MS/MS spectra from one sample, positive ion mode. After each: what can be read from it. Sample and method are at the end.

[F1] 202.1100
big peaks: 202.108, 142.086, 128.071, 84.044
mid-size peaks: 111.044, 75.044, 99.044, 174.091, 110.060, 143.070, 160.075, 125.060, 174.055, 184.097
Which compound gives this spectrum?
Low-mass fragments fit 160.075 C10H10NO+. tR 1.6 min.

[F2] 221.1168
big peaks: 179.107 [C11H15O2+ (loss of C2H2O)], 165.055 [C9H9O3+ (loss of C4H8)], 203.119
mid-size peaks: 161.096 [C11H13O+ (loss of C2H4O2)], 163.039 [C9H7O3+ (loss of C4H10)], 175.075 [C11H11O2+ (loss of C2H6O)], 175.112 [C12H15O+ (loss of CH2O2)], 147.080 [C10H11O+ (loss of C3H6O2)], 161.060 [C10H9O2+ (loss of C3H8O)], 137.060 [C8H9O2+ (loss of C5H8O)], 193.087 [C11H13O3+ (loss of C2H4)], 193.099, 203.083, 133.065 [C9H9O+ (loss of C4H8O2)]
Identity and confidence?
Ion C13H17O3+, likely [M+H]+ of C13H16O3; structure open. tR 2.4 min.

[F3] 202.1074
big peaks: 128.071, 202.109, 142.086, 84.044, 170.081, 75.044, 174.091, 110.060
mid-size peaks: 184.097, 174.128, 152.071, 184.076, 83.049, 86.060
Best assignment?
Losses from the precursor: H2O to 184.097, CH4O to 170.081, C2H4O2 to 142.086. Tentative formulas, best first: C9H16NO4+ (50% of fragment height). Under C9H16NO4+: peaks explained: 184.097 C9H14NO3+, 170.081 C8H12NO3+, 152.071 C8H10NO2+, 142.086 C7H12NO2+, 128.071 C6H10NO2+, 110.060 C6H8NO+, 86.060 C4H8NO+, 84.044 C4H6NO+, 83.049 C5H7O+, 75.044 C3H7O2+. tR 1.9 min.

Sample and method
Source given for the study: environmental samples
Acquired on: Q Exactive
Preparation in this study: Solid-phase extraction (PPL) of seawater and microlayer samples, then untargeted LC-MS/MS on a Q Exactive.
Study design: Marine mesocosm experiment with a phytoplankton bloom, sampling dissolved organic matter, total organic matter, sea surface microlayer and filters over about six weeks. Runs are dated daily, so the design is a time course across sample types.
Material: total organic matter
Setting: seaspray mesocosm
Extract: solid-phase extraction (PPL)
Title: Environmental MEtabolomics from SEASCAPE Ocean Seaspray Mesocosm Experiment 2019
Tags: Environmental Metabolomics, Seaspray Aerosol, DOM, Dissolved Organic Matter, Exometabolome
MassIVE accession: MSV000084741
